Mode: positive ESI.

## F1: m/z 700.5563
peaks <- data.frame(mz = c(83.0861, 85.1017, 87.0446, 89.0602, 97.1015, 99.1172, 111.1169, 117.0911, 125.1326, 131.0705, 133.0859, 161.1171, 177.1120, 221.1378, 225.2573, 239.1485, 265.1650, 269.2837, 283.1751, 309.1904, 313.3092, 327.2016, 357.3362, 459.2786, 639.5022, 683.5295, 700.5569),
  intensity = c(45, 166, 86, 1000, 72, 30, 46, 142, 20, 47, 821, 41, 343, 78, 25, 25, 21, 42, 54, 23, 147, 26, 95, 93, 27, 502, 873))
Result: By mass alone: 133.0859 C6H13O3+, 117.0911 C6H13O2+, 97.1015 C7H13+, 89.0602 C4H9O2+, 87.0446 C4H7O2+, 85.1017 C6H13+. Elutes at 8.6 min.

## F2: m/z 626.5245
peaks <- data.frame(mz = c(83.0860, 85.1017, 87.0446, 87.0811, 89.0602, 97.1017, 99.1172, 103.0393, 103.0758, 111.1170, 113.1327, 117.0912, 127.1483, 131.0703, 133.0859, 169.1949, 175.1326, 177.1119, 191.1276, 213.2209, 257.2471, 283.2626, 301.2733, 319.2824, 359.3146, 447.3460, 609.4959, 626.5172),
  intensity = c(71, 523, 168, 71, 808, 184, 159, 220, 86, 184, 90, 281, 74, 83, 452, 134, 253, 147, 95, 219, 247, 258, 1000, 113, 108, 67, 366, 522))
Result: By mass alone: 169.1949 C12H25+, 133.0859 C6H13O3+, 131.0703 C6H11O3+, 127.1483 C9H19+, 117.0912 C6H13O2+, 113.1327 C8H17+, 111.1170 C8H15+, 103.0758 C5H11O2+, 103.0393 C4H7O3+, 99.1172 C7H15+, 97.1017 C7H13+, 89.0602 C4H9O2+, 87.0811 C5H11O+, 87.0446 C4H7O2+, 85.1017 C6H13+, 83.0860 C6H11+. Elutes at 8.6 min.

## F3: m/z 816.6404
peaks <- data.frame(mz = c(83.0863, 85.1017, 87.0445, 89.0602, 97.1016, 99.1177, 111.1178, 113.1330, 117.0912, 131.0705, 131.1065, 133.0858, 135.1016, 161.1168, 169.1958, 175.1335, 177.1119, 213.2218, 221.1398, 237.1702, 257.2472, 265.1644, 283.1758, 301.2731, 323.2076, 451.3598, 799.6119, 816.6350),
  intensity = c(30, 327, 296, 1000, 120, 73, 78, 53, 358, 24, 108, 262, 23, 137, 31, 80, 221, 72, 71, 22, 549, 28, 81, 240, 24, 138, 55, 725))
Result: By mass alone: 117.0912 C6H13O2+, 113.1330 C8H17+, 97.1016 C7H13+, 89.0602 C4H9O2+, 87.0445 C4H7O2+, 85.1017 C6H13+. Elutes at 8.6 min.

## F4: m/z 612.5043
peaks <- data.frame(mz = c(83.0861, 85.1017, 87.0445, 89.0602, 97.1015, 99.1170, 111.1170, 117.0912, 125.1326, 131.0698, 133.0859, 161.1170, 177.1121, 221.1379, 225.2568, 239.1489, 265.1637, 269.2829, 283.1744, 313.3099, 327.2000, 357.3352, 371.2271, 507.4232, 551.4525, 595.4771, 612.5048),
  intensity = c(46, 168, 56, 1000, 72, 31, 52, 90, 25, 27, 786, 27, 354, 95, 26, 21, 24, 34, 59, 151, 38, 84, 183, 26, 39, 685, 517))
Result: By mass alone: 133.0859 C6H13O3+, 117.0912 C6H13O2+, 111.1170 C8H15+, 97.1015 C7H13+, 89.0602 C4H9O2+, 87.0445 C4H7O2+, 85.1017 C6H13+. Elutes at 8.6 min.

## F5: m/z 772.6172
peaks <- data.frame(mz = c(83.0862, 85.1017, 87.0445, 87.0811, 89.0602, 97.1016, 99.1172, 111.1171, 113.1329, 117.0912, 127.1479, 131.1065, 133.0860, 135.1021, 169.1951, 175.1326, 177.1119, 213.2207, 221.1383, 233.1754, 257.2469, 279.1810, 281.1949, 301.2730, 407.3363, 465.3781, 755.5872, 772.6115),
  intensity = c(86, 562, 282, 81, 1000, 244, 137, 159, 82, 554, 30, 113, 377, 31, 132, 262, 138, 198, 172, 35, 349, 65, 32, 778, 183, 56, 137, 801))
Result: By mass alone: 169.1951 C12H25+, 133.0860 C6H13O3+, 117.0912 C6H13O2+, 113.1329 C8H17+, 111.1171 C8H15+, 99.1172 C7H15+, 97.1016 C7H13+, 89.0602 C4H9O2+, 87.0811 C5H11O+, 87.0445 C4H7O2+, 85.1017 C6H13+, 83.0862 C6H11+. Elutes at 8.6 min.

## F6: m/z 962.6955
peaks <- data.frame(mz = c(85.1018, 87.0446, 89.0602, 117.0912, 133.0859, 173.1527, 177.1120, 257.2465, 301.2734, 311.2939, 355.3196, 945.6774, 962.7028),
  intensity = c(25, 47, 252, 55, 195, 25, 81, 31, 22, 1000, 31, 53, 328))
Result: By mass alone: 133.0859 C6H13O3+, 117.0912 C6H13O2+, 89.0602 C4H9O2+. Elutes at 8.6 min.

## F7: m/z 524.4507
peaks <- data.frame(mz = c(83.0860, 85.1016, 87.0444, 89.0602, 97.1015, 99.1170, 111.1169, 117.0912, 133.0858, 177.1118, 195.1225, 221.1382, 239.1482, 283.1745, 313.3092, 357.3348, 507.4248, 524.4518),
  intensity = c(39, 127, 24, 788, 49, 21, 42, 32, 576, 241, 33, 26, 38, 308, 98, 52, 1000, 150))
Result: By mass alone: 133.0858 C6H13O3+, 89.0602 C4H9O2+, 85.1016 C6H13+. Elutes at 8.7 min.

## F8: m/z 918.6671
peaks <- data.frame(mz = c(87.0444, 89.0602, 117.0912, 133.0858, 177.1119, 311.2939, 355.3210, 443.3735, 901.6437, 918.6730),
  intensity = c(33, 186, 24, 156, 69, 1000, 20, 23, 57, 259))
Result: By mass alone: 133.0858 C6H13O3+, 89.0602 C4H9O2+. Elutes at 8.7 min.

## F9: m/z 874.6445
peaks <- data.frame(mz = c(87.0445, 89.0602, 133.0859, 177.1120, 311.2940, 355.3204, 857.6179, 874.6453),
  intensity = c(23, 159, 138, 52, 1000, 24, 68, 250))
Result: By mass alone: 133.0859 C6H13O3+, 89.0602 C4H9O2+. Elutes at 8.7 min.

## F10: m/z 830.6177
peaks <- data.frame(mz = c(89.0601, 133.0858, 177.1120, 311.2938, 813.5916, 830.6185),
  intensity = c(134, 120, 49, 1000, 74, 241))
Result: By mass alone: 133.0858 C6H13O3+, 89.0601 C4H9O2+. Elutes at 8.7 min.

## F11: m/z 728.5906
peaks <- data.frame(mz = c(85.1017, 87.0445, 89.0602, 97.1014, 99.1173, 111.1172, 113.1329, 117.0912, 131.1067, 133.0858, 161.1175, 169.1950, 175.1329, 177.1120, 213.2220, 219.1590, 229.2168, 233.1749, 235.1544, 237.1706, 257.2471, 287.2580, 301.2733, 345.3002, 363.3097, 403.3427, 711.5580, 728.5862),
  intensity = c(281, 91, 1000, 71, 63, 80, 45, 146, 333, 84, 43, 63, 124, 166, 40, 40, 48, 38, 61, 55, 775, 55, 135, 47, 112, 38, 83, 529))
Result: By mass alone: 169.1950 C12H25+, 133.0858 C6H13O3+, 131.1067 C7H15O2+, 117.0912 C6H13O2+, 111.1172 C8H15+, 99.1173 C7H15+, 97.1014 C7H13+, 89.0602 C4H9O2+, 87.0445 C4H7O2+, 85.1017 C6H13+. Elutes at 8.7 min.

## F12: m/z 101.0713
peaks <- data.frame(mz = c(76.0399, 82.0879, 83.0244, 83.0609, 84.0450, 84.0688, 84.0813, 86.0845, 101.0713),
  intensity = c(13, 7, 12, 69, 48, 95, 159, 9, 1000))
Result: By mass alone: 84.0450 C4H6NO+, 83.0609 C4H7N2+. Elutes at 8.7 min.

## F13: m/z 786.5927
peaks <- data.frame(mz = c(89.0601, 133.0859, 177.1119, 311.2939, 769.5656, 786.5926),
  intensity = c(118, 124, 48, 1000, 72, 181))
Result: By mass alone: 133.0859 C6H13O3+, 89.0601 C4H9O2+. Elutes at 8.7 min.

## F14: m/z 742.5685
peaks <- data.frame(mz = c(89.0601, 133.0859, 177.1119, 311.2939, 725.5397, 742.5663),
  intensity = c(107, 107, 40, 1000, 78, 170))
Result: By mass alone: 133.0859 C6H13O3+, 89.0601 C4H9O2+. Elutes at 8.7 min.

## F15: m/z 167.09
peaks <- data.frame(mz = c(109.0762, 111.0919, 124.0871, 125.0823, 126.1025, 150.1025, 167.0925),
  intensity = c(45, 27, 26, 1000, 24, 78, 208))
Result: By mass alone: 125.0823 C5H9N4+. Elutes at 8.7 min.

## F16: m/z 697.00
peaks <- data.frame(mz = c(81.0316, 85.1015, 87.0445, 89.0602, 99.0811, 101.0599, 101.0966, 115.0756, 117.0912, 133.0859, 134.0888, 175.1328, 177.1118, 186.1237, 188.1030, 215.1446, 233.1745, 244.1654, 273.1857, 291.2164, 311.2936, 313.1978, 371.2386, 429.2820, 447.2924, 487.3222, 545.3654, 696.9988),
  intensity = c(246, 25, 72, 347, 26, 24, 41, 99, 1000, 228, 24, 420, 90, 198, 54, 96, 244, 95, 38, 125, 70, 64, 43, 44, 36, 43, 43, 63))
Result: By mass alone: 133.0859 C6H13O3+, 117.0912 C6H13O2+, 115.0756 C6H11O2+, 89.0602 C4H9O2+, 87.0445 C4H7O2+. Elutes at 8.7 min.

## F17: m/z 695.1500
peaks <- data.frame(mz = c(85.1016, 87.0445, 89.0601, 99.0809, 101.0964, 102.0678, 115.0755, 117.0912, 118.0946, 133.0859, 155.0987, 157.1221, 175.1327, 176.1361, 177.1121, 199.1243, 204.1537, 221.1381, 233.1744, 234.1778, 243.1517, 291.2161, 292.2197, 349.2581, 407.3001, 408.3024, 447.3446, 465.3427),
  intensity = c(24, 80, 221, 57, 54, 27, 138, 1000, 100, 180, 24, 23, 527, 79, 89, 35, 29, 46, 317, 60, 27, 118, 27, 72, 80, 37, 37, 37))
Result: By mass alone: 133.0859 C6H13O3+, 117.0912 C6H13O2+, 115.0755 C6H11O2+, 101.0964 C6H13O+, 99.0809 C6H11O+, 89.0601 C4H9O2+, 87.0445 C4H7O2+. Elutes at 8.7 min.

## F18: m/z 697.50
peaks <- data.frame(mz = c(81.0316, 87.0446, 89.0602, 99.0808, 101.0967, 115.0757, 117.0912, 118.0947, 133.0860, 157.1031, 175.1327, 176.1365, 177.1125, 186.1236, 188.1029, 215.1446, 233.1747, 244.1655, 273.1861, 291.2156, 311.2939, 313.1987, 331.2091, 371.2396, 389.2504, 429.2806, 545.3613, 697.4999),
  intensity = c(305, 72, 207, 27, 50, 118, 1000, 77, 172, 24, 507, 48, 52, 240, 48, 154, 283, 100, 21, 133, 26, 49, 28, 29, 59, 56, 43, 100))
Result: By mass alone: 133.0860 C6H13O3+, 117.0912 C6H13O2+, 115.0757 C6H11O2+, 101.0967 C6H13O+, 89.0602 C4H9O2+, 87.0446 C4H7O2+. Elutes at 8.7 min.

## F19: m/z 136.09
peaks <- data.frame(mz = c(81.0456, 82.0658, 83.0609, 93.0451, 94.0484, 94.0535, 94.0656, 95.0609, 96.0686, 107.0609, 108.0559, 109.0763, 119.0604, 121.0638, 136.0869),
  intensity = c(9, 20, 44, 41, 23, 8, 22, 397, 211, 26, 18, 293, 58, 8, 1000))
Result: No annotation. Elutes at 8.8 min.

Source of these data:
Sample origin: Homo sapiens
Mass spectrometer: Q Exactive
Method: Q Exactive
Material: feces
Project: AMG SeedGrant
